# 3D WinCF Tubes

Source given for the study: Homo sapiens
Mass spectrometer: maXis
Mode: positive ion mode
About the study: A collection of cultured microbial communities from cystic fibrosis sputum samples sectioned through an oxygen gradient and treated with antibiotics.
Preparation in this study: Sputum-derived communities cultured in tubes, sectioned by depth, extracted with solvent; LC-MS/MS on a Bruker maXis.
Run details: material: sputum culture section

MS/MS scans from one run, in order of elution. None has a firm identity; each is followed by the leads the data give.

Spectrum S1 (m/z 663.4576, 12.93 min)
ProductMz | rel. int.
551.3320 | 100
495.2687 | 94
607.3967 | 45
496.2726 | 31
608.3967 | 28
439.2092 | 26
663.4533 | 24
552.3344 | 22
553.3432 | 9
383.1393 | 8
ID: Ion formula C42H64O4P+; adduct and structure open.

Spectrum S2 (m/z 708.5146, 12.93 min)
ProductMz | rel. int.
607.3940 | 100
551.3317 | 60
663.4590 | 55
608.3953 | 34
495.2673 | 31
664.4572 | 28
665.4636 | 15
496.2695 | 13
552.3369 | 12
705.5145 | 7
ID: Candidate ion formulas, none certain: C37H75NO9P+ 0.34. Mass differences fit C2H7N to 663.4590.

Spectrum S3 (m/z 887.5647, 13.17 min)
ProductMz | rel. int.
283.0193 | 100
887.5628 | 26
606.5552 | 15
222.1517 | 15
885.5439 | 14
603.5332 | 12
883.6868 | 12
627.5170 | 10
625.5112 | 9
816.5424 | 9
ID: A weak lead: PI 36:1, C45H85O13P, [M+Na]+.

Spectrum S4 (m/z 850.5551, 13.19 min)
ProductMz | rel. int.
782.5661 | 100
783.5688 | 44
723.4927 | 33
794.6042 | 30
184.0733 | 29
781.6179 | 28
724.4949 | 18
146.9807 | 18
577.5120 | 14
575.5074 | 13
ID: Tentative composition C45H82NNaO10P+. Another ion of the same compound would help confirm this.
Annotated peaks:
146.9807 C2H5NaO4P+
